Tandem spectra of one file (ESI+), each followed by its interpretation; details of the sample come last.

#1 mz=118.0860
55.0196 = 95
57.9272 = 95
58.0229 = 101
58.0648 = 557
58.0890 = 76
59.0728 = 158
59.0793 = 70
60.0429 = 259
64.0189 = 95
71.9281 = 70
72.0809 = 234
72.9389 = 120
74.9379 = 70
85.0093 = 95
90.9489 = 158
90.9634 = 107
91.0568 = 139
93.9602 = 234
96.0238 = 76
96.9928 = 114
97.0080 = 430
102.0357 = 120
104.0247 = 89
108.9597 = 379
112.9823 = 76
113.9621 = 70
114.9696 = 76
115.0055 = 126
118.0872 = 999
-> Ion formula C5H12NO2+; adduct and structure open. It comes off at 168 s.

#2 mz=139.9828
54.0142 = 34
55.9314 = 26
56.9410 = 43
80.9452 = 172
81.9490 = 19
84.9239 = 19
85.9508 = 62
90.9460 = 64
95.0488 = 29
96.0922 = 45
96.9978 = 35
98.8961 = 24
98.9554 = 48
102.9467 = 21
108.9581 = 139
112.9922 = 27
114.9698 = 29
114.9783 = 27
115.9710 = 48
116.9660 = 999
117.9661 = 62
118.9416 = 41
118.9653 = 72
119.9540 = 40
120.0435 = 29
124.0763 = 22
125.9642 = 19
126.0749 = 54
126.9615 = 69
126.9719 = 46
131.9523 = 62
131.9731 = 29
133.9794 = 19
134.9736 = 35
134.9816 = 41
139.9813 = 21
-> Reads as inorganic or metal-containing ion. It comes off at 168 s.

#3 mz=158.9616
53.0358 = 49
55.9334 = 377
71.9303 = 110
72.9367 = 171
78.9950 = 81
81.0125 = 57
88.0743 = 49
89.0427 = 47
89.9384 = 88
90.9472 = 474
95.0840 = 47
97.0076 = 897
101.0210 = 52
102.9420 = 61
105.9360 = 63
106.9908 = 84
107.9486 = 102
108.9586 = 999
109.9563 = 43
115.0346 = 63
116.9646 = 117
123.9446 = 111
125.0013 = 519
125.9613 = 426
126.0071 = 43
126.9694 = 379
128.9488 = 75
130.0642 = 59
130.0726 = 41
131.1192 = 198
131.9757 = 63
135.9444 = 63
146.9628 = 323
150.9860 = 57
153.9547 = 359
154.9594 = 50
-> Reads as inorganic or metal-containing ion. It comes off at 171 s.

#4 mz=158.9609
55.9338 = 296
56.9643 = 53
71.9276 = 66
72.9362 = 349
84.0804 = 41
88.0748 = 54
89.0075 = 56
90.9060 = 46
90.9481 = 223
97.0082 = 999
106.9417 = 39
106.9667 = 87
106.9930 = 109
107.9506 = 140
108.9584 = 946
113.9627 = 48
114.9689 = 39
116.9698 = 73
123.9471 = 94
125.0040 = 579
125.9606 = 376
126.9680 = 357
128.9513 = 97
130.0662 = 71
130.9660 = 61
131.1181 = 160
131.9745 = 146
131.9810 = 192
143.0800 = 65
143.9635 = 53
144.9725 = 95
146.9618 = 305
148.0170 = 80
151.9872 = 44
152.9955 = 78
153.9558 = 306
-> Reads as inorganic or metal-containing ion. It comes off at 172 s.

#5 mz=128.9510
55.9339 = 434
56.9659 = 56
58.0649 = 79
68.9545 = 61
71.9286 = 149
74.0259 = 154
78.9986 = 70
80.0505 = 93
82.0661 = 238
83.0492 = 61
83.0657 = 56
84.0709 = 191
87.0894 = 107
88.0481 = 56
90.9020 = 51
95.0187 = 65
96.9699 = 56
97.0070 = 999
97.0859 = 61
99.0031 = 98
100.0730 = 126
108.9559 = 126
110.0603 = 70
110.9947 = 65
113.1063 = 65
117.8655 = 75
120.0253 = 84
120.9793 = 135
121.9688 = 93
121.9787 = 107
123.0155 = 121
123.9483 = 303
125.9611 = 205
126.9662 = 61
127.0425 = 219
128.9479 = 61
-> Ion formula probably C2H3Cl2O2+. A better scan would help confirm this. Some main peaks are unassigned, so the spectrum may be mixed. It comes off at 172 s.

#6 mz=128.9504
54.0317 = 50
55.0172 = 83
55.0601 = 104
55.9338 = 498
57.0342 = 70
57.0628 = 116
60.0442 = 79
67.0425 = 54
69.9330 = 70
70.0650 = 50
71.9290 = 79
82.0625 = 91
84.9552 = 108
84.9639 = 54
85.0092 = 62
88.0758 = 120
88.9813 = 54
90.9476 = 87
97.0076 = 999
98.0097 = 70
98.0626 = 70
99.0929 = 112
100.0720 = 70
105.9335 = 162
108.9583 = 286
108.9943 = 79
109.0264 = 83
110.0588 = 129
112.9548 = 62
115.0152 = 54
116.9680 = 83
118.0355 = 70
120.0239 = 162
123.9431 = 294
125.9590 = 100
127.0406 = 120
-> Ion formula probably C2H3Cl2O2+. Some main peaks are unassigned, so the spectrum may be mixed. It comes off at 173 s.

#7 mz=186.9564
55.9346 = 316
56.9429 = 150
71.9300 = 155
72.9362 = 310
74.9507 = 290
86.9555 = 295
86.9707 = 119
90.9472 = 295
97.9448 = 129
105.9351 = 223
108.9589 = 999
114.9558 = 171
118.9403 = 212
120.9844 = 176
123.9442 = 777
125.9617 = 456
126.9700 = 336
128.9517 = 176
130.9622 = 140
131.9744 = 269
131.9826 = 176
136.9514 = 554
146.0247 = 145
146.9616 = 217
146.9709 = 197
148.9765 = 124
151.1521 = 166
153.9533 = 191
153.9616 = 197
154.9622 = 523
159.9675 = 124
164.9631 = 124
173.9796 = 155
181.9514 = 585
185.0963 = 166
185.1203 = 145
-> Reads as inorganic or metal-containing ion. It comes off at 174 s.

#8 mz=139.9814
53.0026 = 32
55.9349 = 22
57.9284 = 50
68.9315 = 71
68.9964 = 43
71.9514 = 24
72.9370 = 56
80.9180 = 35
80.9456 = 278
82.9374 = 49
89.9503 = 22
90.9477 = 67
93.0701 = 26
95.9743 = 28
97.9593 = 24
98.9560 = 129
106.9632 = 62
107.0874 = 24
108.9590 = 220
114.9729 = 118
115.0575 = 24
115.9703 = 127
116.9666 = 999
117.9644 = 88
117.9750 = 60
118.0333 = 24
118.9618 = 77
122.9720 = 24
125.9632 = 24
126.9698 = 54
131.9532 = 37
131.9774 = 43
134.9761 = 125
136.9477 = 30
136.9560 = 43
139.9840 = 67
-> Reads as inorganic or metal-containing ion. It comes off at 174 s.

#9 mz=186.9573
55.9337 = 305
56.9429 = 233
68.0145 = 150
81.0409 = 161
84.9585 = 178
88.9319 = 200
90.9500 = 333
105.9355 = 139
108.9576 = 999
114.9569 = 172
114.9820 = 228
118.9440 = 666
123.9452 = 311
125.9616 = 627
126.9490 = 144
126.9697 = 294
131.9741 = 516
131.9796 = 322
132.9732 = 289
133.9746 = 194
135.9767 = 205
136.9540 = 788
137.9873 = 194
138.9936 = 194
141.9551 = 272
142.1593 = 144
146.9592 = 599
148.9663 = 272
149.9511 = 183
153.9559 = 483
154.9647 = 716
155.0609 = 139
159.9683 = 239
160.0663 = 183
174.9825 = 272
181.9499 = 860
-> Reads as inorganic or metal-containing ion. It comes off at 175 s.

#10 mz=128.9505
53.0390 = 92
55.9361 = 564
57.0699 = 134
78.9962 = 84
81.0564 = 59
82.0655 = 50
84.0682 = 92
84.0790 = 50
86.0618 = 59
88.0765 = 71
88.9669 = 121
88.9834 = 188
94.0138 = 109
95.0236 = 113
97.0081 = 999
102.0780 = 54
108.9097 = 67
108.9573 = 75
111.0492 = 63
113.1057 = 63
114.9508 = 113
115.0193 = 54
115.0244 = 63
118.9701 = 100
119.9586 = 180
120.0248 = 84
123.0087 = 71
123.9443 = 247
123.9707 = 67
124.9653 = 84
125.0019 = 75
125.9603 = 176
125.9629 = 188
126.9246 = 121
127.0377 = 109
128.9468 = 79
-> Ion formula probably C2H3Cl2O2+. Some main peaks are unassigned, so the spectrum may be mixed. It comes off at 175 s.

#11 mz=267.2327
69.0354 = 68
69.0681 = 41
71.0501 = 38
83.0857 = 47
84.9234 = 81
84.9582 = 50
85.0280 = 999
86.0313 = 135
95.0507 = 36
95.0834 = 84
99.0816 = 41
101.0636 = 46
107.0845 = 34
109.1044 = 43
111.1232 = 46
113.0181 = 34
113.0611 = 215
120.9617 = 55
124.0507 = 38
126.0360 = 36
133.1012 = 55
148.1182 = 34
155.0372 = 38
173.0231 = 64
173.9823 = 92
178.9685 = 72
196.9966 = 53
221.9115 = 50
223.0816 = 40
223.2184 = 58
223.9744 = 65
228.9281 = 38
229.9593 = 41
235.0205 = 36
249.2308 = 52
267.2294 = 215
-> Ion formula C17H31O2+; adduct and structure open. A better scan would help confirm this. It comes off at 176 s.
Assigned peaks: 267.2294: C17H31O2+ precursor | 133.1012: C10H13+ | 85.0280: C4H5O2+ | 83.0857: C6H11+
Candidates for C17H30O2 [M+H]+, with the chance of each: Hydroprene, CCOC(=O)C=C(C)C=CCC(C)CCCC(C)C (0.39) | tridecyl but-3-ynoate, C#CCC(=O)OCCCCCCCCCCCCC (0.03) | not listed (0.58)

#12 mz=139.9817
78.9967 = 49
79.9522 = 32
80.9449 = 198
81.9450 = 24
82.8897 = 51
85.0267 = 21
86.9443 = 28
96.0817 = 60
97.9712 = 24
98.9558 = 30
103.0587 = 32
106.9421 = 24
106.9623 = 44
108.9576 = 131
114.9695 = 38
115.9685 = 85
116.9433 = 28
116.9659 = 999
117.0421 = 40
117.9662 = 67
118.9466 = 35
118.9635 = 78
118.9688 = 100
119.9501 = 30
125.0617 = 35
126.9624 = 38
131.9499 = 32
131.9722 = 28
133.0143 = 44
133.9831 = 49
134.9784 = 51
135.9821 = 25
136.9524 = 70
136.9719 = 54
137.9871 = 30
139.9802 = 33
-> Reads as inorganic or metal-containing ion. It comes off at 177 s.

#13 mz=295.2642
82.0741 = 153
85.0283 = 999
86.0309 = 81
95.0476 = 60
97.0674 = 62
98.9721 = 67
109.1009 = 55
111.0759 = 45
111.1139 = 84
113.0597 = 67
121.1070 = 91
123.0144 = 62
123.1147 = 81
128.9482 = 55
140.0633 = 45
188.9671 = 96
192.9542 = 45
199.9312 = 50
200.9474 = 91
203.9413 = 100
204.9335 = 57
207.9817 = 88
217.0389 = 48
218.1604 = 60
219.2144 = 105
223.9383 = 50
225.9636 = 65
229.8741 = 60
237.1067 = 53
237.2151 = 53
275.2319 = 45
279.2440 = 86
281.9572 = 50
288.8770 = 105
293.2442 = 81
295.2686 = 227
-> Ion formula probably C19H35O2+. A better scan would help confirm this. It comes off at 177 s.
Assigned peaks: 113.0597: C6H9O2+ | 109.1009: C8H13+ | 85.0283: C4H5O2+

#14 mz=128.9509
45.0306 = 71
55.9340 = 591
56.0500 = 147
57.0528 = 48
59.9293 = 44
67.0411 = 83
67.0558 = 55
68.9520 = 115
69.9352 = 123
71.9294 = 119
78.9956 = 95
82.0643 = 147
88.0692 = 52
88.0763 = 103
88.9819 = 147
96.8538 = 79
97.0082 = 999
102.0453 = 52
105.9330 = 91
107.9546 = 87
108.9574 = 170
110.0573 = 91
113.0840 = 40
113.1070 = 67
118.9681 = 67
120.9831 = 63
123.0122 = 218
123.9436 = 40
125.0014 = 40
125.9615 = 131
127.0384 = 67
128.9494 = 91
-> Ion formula probably C2H3Cl2O2+. A better scan would help confirm this. Some main peaks are unassigned, so the spectrum may be mixed. It comes off at 178 s.

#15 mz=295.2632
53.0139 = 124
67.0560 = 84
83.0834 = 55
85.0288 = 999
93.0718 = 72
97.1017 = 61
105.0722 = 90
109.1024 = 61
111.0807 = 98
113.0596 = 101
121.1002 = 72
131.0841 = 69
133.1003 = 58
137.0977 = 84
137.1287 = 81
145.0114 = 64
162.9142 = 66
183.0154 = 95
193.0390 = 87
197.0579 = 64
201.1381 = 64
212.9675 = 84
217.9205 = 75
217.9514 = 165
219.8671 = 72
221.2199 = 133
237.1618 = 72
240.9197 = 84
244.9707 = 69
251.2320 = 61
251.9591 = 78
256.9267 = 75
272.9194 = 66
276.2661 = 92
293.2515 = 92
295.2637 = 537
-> Ion formula probably C19H35O2+. It comes off at 178 s.
Assigned peaks: 295.2637: C19H35O2+ precursor | 133.1003: C10H13+ | 121.1002: C9H13+ | 113.0596: C6H9O2+ | 111.0807: C7H11O+ | 97.1017: C7H13+ | 85.0288: C4H5O2+
Candidates for C19H34O2 [M+H]+, with the chance of each: Sterculic acid, CCCCCCCCC1=C(CCCCCCCC(=O)O)C1 (0.07) | 6-methyl-2-tridecyl-2,3-dihydropyran-4-one, CCCCCCCCCCCCCC1CC(=O)C=C(C)O1 (0.06) | pentadecyl but-2-ynoate, CC#CC(=O)OCCCCCCCCCCCCCCC (0.03) | not listed (0.84)

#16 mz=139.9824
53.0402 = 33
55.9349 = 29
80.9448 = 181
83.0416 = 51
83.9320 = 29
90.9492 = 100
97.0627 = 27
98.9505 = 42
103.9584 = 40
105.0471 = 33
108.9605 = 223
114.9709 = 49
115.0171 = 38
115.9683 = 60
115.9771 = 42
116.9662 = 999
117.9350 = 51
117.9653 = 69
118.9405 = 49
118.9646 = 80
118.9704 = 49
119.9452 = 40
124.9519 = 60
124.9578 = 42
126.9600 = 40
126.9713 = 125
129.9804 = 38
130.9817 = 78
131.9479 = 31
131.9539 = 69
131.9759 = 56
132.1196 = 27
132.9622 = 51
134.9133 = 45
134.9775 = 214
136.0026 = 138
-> Reads as inorganic or metal-containing ion. It comes off at 179 s.

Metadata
Sample origin: Dictyotales
Mass spectrometer: UHPLC-ESI-MS qTof
Preparation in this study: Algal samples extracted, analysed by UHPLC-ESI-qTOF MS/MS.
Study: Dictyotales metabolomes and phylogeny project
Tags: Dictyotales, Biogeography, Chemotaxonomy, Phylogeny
